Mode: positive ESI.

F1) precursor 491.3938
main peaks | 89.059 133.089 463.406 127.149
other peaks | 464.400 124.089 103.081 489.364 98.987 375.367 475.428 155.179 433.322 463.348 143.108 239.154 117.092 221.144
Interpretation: Best ion formula, uncertain: C27H55O7+. Elutes at 496 s.

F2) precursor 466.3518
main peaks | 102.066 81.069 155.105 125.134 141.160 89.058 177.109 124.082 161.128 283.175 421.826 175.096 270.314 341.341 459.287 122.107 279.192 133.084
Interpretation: Best ion formula, uncertain: C27H48NO5+. A better scan would help confirm this. Elutes at 495 s.

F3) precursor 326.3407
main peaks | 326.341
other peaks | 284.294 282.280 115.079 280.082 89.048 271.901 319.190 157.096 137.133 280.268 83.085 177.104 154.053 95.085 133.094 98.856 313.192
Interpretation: Best ion formula, uncertain: C21H44NO+. A better scan would help confirm this. Elutes at 497 s.

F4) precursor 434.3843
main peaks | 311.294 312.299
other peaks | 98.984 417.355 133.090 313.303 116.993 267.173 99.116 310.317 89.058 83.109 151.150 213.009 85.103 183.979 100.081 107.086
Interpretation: The ion is C24H52NO5+. Much of the strong signal is not assigned to this ion. Elutes at 491 s.

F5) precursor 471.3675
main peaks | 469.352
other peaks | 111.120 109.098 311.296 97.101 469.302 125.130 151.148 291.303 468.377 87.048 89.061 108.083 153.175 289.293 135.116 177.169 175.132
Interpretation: C27H51O6+; most likely C27H50O6 as [M+H]+. No structure assigned. Elutes at 486 s.

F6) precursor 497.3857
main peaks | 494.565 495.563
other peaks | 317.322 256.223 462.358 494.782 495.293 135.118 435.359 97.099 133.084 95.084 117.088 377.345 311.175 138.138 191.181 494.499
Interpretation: Neutral losses: C6H12O6 to 317.322. Elutes at 486 s.

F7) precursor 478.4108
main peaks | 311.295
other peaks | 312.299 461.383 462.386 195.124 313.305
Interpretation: The ion is C26H56NO6+. Much of the strong signal is not assigned to this ion. Elutes at 489 s.

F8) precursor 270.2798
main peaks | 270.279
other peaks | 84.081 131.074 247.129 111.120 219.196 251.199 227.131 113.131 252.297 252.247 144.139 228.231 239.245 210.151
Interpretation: The ion is C17H36NO+. A better scan would help confirm this. Elutes at 487 s.

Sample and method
Sample origin: Homo sapiens
MS platform: maXis impact HD
Material: stool (fecal swab)
Method: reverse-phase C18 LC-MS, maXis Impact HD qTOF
Extract: 90% ethanol-water
Data set: American Gut Phase 1 - Metabolomics
